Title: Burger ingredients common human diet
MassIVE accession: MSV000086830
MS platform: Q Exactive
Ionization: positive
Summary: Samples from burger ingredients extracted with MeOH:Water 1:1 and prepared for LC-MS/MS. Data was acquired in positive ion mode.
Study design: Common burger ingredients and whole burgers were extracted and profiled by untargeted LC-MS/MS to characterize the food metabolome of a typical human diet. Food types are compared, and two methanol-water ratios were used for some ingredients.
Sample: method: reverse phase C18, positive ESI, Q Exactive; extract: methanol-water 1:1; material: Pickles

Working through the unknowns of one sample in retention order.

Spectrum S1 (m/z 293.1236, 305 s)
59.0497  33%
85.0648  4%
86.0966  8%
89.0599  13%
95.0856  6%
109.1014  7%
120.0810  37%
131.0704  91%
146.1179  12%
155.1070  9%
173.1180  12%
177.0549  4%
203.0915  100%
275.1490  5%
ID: Neutral losses: C6H10O5 to 131.0704. By mass alone: 173.1180 C9H17O3+, 155.1070 C9H15O2+, 146.1179 C7H16NO2+, 131.0704 C6H11O3+, 120.0810 C8H10N+, 95.0856 C7H11+, 89.0599 C4H9O2+, 86.0966 C5H12N+, 59.0497 C3H7O+. No confident formula. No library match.

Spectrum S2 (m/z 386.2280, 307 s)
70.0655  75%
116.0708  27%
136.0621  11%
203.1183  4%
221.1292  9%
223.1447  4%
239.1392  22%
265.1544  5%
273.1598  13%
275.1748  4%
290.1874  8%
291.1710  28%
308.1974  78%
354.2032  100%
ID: By mass alone: 136.0621 C5H6N5+, 116.0708 C5H10NO2+, 70.0655 C4H8N+. Ranked ion formulas (unconfirmed): C18H32N3O6+ (score 0.11, explains 93%). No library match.

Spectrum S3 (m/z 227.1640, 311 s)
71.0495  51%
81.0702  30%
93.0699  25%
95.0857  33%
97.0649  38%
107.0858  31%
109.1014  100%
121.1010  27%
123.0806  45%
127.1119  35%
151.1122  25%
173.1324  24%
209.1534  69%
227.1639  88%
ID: Likely formula C13H22O3 ([M+H]+, ion C13H23O3+).
Fragment ions: 71.0495: C4H7O+ (C9H16O2 lost) | 81.0702: C6H9+ (C7H14O3 lost) | 93.0699: C7H9+ (C6H14O3 lost) | 95.0857: C7H11+ (C6H12O3 lost) | 97.0649: C6H9O+ (C7H14O2 lost) | 107.0858: C8H11+ (C5H12O3 lost) | 109.1014: C8H13+ (C5H10O3 lost) | 123.0806: C8H11O+ (C5H12O2 lost) | 127.1119: C8H15O+ (C5H8O2 lost) | 151.1122: C10H15O+ (C3H8O2 lost) | 173.1324: C13H17+ (3 H2O lost) | 209.1534: C13H21O2+ (H2O lost) | 227.1639: precursor
Ranked candidates for C13H22O3 [M+H]+: 6,6-dimethyl-2,5,10-undecanetrione, CC(=O)CCCC(C)(C)C(=O)CCC(C)=O (0.19) | none of these (0.81)

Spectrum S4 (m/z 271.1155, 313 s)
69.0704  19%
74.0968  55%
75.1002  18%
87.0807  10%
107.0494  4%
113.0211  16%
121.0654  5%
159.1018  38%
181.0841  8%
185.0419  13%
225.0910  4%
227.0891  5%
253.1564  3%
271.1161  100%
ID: Likely formula C11H20O6 ([M+Na]+, ion C11H20NaO6+).
Fragment ions: 69.0704: C5H9+ | 87.0807: C5H11O+ (C6H9NaO5 lost) | 107.0494: C7H7O+ (C4H13NaO5 lost) | 113.0211: C3H6NaO3+ (C8H14O3 lost) | 121.0654: C8H9O+ (C3H11NaO5 lost) | 159.1018: C8H15O3+ (C3H5NaO3 lost) | 181.0841: C8H14NaO3+ (C3H6O3 lost) | 185.0419: C6H10NaO5+ (C5H10O lost) | 227.0891: C9H16NaO5+ (C2H4O lost) | 271.1161: precursor
Ranked candidates for C11H20O6 [M+Na]+: CC(O)C(=O)OCC(C)(C)COC(=O)C(C)O (in silico) (0.16) | 5-(2-hydroxypropanoyloxy)pentyl 2-hydroxypropanoate, CC(O)C(=O)OCCCCCOC(=O)C(C)O (0.09) | none of these (0.75)

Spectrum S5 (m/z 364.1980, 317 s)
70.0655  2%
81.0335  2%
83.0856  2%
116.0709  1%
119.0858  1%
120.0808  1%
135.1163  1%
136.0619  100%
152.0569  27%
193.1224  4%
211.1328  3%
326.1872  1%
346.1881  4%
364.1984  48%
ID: Likely formula C17H25N5O4 ([M+H]+, ion C17H26N5O4+).
Fragment ions: 136.0619: C5H6N5+ | 152.0569: C5H6N5O+ | 364.1984: precursor

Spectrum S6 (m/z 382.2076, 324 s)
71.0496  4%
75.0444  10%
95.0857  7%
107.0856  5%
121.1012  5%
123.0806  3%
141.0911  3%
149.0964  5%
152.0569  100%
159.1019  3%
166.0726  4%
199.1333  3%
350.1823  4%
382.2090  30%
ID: By mass alone: 149.0964 C10H13O+, 95.0857 C7H11+, 75.0444 C3H7O2+. No confident formula. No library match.

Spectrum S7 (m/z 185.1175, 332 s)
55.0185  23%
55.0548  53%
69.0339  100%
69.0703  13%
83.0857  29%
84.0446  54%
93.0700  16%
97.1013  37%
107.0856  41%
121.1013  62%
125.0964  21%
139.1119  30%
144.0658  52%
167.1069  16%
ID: Likely formula C10H16O3 ([M+H]+, ion C10H17O3+).
Fragment ions: 55.0185: C3H3O+ (C7H14O2 lost) | 55.0548: C4H7+ (C6H10O3 lost) | 69.0339: C4H5O+ (C6H12O2 lost) | 69.0703: C5H9+ (C5H8O3 lost) | 83.0857: C6H11+ (C4H6O3 lost) | 93.0700: C7H9+ (C3H8O3 lost) | 97.1013: C7H13+ (C3H4O3 lost) | 107.0856: C8H11+ (C2H6O3 lost) | 125.0964: C8H13O+ (C2H4O2 lost) | 139.1119: C9H15O+ (CH2O2 lost) | 167.1069: C10H15O2+ (H2O lost)

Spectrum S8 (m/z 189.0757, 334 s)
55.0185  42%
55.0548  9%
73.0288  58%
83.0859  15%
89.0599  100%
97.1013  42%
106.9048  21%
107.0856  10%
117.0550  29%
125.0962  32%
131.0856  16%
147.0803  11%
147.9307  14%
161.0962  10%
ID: Best ion formula, uncertain: C8H13O5+.
Fragment ions: 55.0185: C3H3O+ (C5H10O4 lost) | 55.0548: C4H7+ (C4H6O5 lost) | 73.0288: C3H5O2+ (C5H8O3 lost) | 83.0859: C6H11+ (C2H2O5 lost) | 89.0599: C4H9O2+ (C4H4O3 lost) | 117.0550: C5H9O3+ (C3H4O2 lost)

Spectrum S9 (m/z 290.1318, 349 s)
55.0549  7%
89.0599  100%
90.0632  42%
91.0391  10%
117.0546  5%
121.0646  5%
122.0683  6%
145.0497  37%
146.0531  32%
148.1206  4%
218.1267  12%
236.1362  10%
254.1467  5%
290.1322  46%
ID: By mass alone: 117.0546 C5H9O3+, 91.0391 C3H7O3+, 89.0599 C4H9O2+, 55.0549 C4H7+. No confident formula. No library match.

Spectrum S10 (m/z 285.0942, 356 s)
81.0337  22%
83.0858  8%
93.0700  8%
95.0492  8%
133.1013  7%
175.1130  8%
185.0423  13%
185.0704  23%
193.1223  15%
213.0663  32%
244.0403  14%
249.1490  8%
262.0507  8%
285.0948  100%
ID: By mass alone: 95.0492 C6H7O+, 93.0700 C7H9+, 83.0858 C6H11+, 81.0337 C5H5O+. No confident formula. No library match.

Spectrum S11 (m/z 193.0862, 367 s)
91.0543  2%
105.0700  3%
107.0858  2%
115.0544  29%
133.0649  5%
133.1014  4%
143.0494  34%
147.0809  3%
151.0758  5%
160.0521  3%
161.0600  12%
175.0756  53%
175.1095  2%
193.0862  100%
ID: [M+H]+ of C11H12O3, probably Dehydrozingerone, COc1cc(C=CC(C)=O)ccc1O. Class: Cinnamic acids and derivatives.
Fragment ions: 91.0543: C7H7+ benzyl/tropylium | 105.0700: C8H9+ (C3H4O3 lost) | 107.0858: C8H11+ (C3H2O3 lost) | 115.0544: C9H7+ (C2H6O3 lost) | 133.0649: C9H9O+ (C2H4O2 lost) | 143.0494: C10H7O+ (CH6O2 lost) | 147.0809: C10H11O+ (CH2O2 lost) | 151.0758: C9H11O2+ (C2H2O lost) | 161.0600: C10H9O2+ (CH4O lost) | 175.0756: C11H11O2+ (H2O lost) | 193.0862: precursor
Ranked candidates for C11H12O3 [M+H]+: Dehydrozingerone, COc1cc(C=CC(C)=O)ccc1O (0.78) | 4-(3-hydroxy-4-methoxyphenyl)but-3-en-2-one, COc1ccc(C=CC(C)=O)cc1O (0.03) | none of these (0.19)

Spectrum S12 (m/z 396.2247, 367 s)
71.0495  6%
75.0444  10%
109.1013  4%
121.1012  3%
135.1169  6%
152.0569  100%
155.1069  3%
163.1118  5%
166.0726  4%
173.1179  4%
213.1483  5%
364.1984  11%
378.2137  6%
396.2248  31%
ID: Best ion formula, uncertain: C18H30N5O5+.
Fragment ions: 71.0495: C4H7O+ | 75.0444: C3H7O2+ | 109.1013: C8H13+ | 152.0569: C5H6N5O+ | 163.1118: C11H15O+ | 213.1483: C12H21O3+ (C6H9N5O2 lost) | 364.1984: C17H26N5O4+ (CH4O lost) | 378.2137: C18H28N5O4+ (H2O lost) | 396.2248: precursor
Ranked candidates for C18H29N5O5 [M+H]+: CCCCCCCCC(=O)OCC(CO)OCn1cnc2c(=O)[nH]c(N)nc21 (0.05) | CC(C)(C)OCC1OC(n2cnc3c(=O)[nH]c(N)nc32)C(O)C1OC(C)(C)C (0.05) | COC1C(OC(C)C)C(COC(C)(C)C)OC1n1cnc2c(=O)[nH]c(N)nc21 (0.04) | Nc1nc2c(ncn2COCCOC(=O)CCCCCCCCCO)c(=O)[nH]1 (0.04) | none of these (0.82)

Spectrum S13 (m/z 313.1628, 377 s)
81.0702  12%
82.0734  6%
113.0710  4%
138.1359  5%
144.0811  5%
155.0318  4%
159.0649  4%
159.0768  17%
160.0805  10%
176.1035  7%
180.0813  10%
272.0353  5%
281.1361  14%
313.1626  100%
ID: Neutral losses: CH4O to 281.1361. By mass alone: 144.0811 C10H10N+, 113.0710 C5H9N2O+, 81.0702 C6H9+. No confident formula. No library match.

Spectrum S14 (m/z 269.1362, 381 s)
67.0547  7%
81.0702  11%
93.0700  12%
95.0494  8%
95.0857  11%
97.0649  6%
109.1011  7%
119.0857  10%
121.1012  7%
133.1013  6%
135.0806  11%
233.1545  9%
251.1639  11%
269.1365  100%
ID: Tentatively the lipid MG 9:1;O (C12H22O5, [M+Na]+). Another ion of the same compound would help confirm this.
Fragment ions: 67.0547: C5H7+ | 81.0702: C6H9+ (C6H13NaO5 lost) | 93.0700: C7H9+ (C5H13NaO5 lost) | 95.0494: C6H7O+ (C6H15NaO4 lost) | 95.0857: C7H11+ (C5H11NaO5 lost) | 97.0649: C6H9O+ (C6H13NaO4 lost) | 109.1011: C8H13+ (C4H9NaO5 lost) | 119.0857: C9H11+ (C3H11NaO5 lost) | 135.0806: C9H11O+ (C3H11NaO4 lost) | 269.1365: precursor

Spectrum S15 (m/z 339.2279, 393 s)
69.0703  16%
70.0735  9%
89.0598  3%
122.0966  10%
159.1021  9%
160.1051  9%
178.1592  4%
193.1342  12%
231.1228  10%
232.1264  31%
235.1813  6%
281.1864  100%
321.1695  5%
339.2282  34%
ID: Best ion formula, uncertain: C18H31N2O4+.
Fragment ions: 69.0703: C5H9+ | 122.0966: C8H12N+ | 159.1021: C8H15O3+ (C10H16N2O lost) | 178.1592: C12H20N+ (C6H11NO4 lost) | 193.1342: C11H17N2O+ (C7H14O3 lost) | 235.1813: C14H23N2O+ (C4H8O3 lost) | 281.1864: C15H25N2O3+ (C3H6O lost) | 339.2282: precursor

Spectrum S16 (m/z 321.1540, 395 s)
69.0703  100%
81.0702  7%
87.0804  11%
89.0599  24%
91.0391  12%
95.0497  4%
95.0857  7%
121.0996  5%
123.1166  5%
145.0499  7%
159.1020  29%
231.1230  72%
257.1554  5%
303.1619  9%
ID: Best ion formula, uncertain: C14H25O8+. Another ion of the same compound would help confirm this.
Fragment ions: 69.0703: C5H9+ | 81.0702: C6H9+ | 87.0804: C5H11O+ | 89.0599: C4H9O2+ | 91.0391: C3H7O3+ | 95.0497: C6H7O+ | 95.0857: C7H11+ | 123.1166: C9H15+ (C5H10O8 lost) | 145.0499: C6H9O4+ (C8H16O4 lost) | 159.1020: C8H15O3+ (C6H10O5 lost) | 231.1230: C11H19O5+ (C3H6O3 lost)

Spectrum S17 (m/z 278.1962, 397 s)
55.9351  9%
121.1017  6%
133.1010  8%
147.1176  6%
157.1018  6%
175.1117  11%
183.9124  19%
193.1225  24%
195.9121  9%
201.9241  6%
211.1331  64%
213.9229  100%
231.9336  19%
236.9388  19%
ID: Best ion formula, uncertain: C13H28NO5+. This spectrum alone may not be enough to confirm it. Some main peaks are unassigned, so the spectrum may be mixed.

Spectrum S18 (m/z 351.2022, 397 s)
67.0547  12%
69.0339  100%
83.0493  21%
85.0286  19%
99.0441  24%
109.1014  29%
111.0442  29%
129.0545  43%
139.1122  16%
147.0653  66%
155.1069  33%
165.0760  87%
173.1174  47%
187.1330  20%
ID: Ranked ion formulas (unconfirmed): C16H31O8+ (score 0.85, explains 100%). Top candidate: [M+H]+ of C16H30O8. Under C16H31O8+: main product ions: 187.1330 C10H19O3+, 173.1174 C9H17O3+, 165.0760 C6H13O5+, 155.1069 C9H15O2+, 147.0653 C6H11O4+, 139.1122 C9H15O+, 129.0545 C6H9O3+, 111.0442 C6H7O2+, 109.1014 C8H13+, 99.0441 C5H7O2+, 85.0286 C4H5O2+, 83.0493 C5H7O+, 69.0339 C4H5O+, 67.0547 C5H7+. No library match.

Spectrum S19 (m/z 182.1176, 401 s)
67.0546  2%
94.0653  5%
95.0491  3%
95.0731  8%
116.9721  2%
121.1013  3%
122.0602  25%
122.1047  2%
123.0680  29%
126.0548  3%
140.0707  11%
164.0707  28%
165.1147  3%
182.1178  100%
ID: Likely formula C10H15NO2 ([M+H]+, ion C10H16NO2+).
Fragment ions: 67.0546: C5H7+ (C5H9NO2 lost) | 94.0653: C6H8N+ (C4H8O2 lost) | 95.0491: C6H7O+ (C4H9NO lost) | 122.0602: C7H8NO+ (C3H8O lost) | 123.0680: C7H9NO+• | 126.0548: C6H8NO2+ (C4H8 lost) | 140.0707: C7H10NO2+ (C3H6 lost) | 165.1147: C10H15NO+• | 182.1178: precursor
Ranked candidates for C10H15NO2 [M+H]+: 1-hydroxy-4-methyl-6-(2-methylpropyl)pyridin-2-one, Cc1cc(CC(C)C)n(O)c(=O)c1 (0.18) | 3-hydroxyimino-1,7,7-trimethylbicyclo[2.2.1]heptan-2-one, CC12CCC(C(=NO)C1=O)C2(C)C (0.04) | 3-hydroxyimino-4,6,6-trimethylbicyclo[3.1.1]heptan-2-one, CC1C(=NO)C(=O)C2CC1C2(C)C (0.03) | CC1=CN(O)C(=O)C2C(C)CCC12 (0.03) | none of these (0.72)

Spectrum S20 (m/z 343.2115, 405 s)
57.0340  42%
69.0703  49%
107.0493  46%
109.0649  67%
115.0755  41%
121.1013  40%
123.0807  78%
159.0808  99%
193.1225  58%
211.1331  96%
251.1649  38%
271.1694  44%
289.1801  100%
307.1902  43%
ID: Likely formula C18H30O6 ([M+H]+, ion C18H31O6+).
Fragment ions: 57.0340: C3H5O+ | 69.0703: C5H9+ | 107.0493: C7H7O+ | 109.0649: C7H9O+ | 115.0755: C6H11O2+ | 123.0807: C8H11O+ | 159.0808: C11H11O+ (C7H20O5 lost) | 193.1225: C12H17O2+ (C6H14O4 lost) | 211.1331: C12H19O3+ (C6H12O3 lost) | 251.1649: C15H23O3+ (C3H8O3 lost) | 271.1694: C18H23O2+ (H8O4 lost) | 289.1801: C18H25O3+ (3 H2O lost) | 307.1902: C18H27O4+ (2 H2O lost)

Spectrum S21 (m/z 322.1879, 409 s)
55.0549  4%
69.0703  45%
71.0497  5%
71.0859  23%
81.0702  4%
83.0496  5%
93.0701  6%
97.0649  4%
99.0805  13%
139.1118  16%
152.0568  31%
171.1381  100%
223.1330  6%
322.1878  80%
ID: By mass alone: 171.1381 C10H19O2+, 139.1118 C9H15O+, 99.0805 C6H11O+, 93.0701 C7H9+, 83.0496 C5H7O+, 71.0859 C5H11+, 69.0703 C5H9+. No confident formula. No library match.

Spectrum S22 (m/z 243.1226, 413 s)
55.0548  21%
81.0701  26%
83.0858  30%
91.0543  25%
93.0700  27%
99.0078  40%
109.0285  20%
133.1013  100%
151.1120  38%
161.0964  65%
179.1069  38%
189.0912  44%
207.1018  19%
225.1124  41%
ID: Tentatively the lipid FA 12:3;O3 (C12H18O5, [M+H]+).
Fragment ions: 55.0548: C4H7+ (C8H12O5 lost) | 81.0701: C6H9+ (C6H10O5 lost) | 83.0858: C6H11+ (C6H8O5 lost) | 91.0543: C7H7+ (C5H12O5 lost) | 93.0700: C7H9+ (C5H10O5 lost) | 99.0078: C4H3O3+ (C8H16O2 lost) | 109.0285: C6H5O2+ (C6H14O3 lost) | 151.1120: C10H15O+ (C2H4O4 lost) | 161.0964: C11H13O+ (CH6O4 lost) | 179.1069: C11H15O2+ (CH2O2 + H2O lost) | 189.0912: C12H13O2+ (3 H2O lost) | 207.1018: C12H15O3+ (2 H2O lost) | 225.1124: C12H17O4+ (H2O lost)

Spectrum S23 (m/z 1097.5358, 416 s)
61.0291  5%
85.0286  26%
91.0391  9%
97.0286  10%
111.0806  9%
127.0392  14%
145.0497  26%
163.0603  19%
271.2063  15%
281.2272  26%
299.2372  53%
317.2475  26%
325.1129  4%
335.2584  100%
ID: By mass alone: 145.0497 C6H9O4+, 127.0392 C6H7O3+, 111.0806 C7H11O+, 97.0286 C5H5O2+, 91.0391 C3H7O3+, 85.0286 C4H5O2+. No confident formula. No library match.

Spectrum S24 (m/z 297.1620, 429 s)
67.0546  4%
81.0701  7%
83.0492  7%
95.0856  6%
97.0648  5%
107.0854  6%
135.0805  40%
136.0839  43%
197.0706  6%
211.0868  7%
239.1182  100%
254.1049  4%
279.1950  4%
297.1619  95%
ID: By mass alone: 135.0805 C9H11O+, 107.0854 C8H11+, 95.0856 C7H11+, 83.0492 C5H7O+, 81.0701 C6H9+. No confident formula. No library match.

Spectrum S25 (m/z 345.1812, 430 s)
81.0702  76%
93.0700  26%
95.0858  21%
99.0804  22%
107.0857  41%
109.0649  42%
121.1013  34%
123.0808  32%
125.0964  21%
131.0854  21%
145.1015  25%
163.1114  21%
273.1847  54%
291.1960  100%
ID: By mass alone: 145.1015 C11H13+, 131.0854 C10H11+, 125.0964 C8H13O+, 123.0808 C8H11O+, 109.0649 C7H9O+, 107.0857 C8H11+, 99.0804 C6H11O+, 95.0858 C7H11+, 93.0700 C7H9+, 81.0702 C6H9+. No confident formula. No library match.

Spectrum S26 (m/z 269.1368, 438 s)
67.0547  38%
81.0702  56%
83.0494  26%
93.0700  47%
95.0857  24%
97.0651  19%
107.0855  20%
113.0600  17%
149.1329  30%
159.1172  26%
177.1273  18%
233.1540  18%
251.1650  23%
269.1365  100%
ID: Best ion formula, uncertain: C12H22NaO5+. This spectrum alone may not be enough to confirm it.
Fragment ions: 67.0547: C5H7+ | 81.0702: C6H9+ (C6H13NaO5 lost) | 83.0494: C5H7O+ (C7H15NaO4 lost) | 93.0700: C7H9+ (C5H13NaO5 lost) | 95.0857: C7H11+ (C5H11NaO5 lost) | 97.0651: C6H9O+ (C6H13NaO4 lost) | 107.0855: C8H11+ (C4H11NaO5 lost) | 113.0600: C6H9O2+ (C6H13NaO3 lost) | 149.1329: C11H17+ (CH5NaO5 lost) | 177.1273: C12H17O+ (H5NaO4 lost) | 269.1365: precursor

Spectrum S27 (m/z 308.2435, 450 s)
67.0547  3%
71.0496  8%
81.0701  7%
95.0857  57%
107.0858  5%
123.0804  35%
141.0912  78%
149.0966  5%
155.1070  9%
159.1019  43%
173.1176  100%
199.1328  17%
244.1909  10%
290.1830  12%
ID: Likely formula C15H30O5 ([M+NH4]+, ion C15H34NO5+). This scan alone may not settle the call.
Fragment ions: 71.0496: C4H7O+ | 81.0701: C6H9+ | 95.0857: C7H11+ | 107.0858: C8H11+ | 123.0804: C8H11O+ (C7H23NO4 lost) | 141.0912: C8H13O2+ (C7H21NO3 lost) | 149.0966: C10H13O+ (C5H21NO4 lost) | 155.1070: C9H15O2+ (C6H19NO3 lost) | 159.1019: C8H15O3+ (C7H19NO2 lost) | 244.1909: C13H26NO3+ (C2H8O2 lost)
Ranked candidates for C15H30O5 [M+NH4]+: C=CCOCC(C)OCC(C)OCC(C)OCC(C)O (0.32) | 2-[2-[2-(2-prop-2-enoxypropoxy)propoxy]propoxy]propan-1-ol, C=CCOC(C)COC(C)COC(C)COC(C)CO (0.07) | none of these (0.61)

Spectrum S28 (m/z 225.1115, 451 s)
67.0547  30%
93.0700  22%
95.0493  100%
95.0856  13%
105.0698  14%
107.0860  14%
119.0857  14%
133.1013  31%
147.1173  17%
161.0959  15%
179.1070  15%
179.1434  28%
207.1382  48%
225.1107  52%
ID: Neutral losses: CH2O2 to 179.1070, CH2O2 + H2O to 161.0959, C5H8O4 to 93.0700. By mass alone: 147.1173 C11H15+, 119.0857 C9H11+, 107.0860 C8H11+, 105.0698 C8H9+, 95.0856 C7H11+, 95.0493 C6H7O+, 93.0700 C7H9+, 67.0547 C5H7+. No confident formula. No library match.

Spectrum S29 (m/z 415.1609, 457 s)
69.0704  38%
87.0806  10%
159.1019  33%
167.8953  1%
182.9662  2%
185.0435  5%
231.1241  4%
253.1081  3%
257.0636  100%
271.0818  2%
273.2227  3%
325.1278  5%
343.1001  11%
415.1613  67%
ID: By mass alone: 159.1019 C8H15O3+, 87.0806 C5H11O+, 69.0704 C5H9+. Ranked ion formulas (unconfirmed): C20H23N4O6+ (score 0.11, explains 77%). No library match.
